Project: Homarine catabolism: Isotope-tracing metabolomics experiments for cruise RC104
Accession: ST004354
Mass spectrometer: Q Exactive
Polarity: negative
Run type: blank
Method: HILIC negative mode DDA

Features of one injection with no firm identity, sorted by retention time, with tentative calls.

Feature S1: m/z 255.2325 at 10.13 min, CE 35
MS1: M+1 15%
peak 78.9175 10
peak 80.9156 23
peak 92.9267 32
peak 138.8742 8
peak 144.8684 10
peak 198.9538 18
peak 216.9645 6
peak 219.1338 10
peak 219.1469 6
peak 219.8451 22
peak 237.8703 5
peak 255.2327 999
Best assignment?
Ion C16H31O2-, likely [M-H]- of C16H32O2; structure open.

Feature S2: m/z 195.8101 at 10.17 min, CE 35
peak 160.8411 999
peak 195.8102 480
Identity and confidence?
Reads as inorganic or metal-containing ion. A better scan would help confirm this. Confidence 0.78.

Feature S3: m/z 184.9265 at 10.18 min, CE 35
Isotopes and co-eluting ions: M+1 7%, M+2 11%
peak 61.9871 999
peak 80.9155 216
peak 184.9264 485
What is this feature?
Reads as inorganic or metal-containing ion. Confidence 0.80.

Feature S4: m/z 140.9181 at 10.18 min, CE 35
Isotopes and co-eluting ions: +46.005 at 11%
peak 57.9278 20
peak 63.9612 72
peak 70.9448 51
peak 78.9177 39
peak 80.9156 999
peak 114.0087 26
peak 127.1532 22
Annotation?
Reads as inorganic or metal-containing ion. Confidence 0.80.

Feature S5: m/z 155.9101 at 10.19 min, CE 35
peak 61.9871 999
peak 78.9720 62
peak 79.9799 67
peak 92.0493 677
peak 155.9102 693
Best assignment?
Reads as inorganic or metal-containing ion. Confidence 0.80. The spectrum may be mixed.

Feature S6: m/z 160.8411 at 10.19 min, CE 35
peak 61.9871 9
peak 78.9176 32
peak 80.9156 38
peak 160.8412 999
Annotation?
Reads as inorganic or metal-containing ion. Confidence 0.80.

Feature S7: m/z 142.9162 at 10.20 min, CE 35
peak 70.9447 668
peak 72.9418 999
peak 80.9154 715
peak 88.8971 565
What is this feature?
Reads as inorganic or metal-containing ion. Confidence 0.80.

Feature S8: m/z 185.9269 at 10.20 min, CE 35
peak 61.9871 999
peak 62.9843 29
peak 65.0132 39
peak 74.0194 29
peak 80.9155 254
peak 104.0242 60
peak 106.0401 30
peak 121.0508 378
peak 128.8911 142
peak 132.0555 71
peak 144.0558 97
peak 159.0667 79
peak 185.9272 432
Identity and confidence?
Reads as inorganic or metal-containing ion. Confidence 0.80.

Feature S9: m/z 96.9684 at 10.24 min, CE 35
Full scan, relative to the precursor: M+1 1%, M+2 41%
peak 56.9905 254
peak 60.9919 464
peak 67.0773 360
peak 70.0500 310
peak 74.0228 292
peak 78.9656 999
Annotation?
Reads as inorganic or metal-containing ion. A better scan would help confirm this. Confidence 0.78.

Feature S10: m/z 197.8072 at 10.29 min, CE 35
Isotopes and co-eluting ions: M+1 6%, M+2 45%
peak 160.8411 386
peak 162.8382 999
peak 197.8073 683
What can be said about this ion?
Reads as inorganic or metal-containing ion. A better scan would help confirm this. Confidence 0.78.

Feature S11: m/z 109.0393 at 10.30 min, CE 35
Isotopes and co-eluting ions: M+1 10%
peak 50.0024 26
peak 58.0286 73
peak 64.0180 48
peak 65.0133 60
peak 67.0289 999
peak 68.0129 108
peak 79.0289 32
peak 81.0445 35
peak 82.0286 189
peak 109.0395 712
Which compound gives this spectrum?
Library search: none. No confident formula. Neutral losses: HCN to 82.0286, C2H2O to 67.0289.

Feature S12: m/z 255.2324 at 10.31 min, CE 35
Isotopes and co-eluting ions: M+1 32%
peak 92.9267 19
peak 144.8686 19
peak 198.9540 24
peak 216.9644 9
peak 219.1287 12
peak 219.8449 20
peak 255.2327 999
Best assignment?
Ion formula probably C16H31O2-.

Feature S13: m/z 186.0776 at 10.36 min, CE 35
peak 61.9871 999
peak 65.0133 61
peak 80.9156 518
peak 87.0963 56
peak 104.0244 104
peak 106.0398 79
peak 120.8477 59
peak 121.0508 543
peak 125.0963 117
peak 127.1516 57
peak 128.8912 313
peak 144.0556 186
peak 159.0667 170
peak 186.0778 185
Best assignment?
Composition C9H8N5-; not identified further. A better scan would help confirm this.

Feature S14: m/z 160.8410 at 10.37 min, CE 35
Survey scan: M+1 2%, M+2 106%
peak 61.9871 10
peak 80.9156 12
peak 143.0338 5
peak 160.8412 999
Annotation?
Reads as inorganic or metal-containing ion. Confidence 0.80.

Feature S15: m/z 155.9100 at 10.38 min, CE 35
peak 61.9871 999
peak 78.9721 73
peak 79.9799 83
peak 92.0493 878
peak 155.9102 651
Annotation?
Reads as inorganic or metal-containing ion. Confidence 0.80. The spectrum may be mixed.
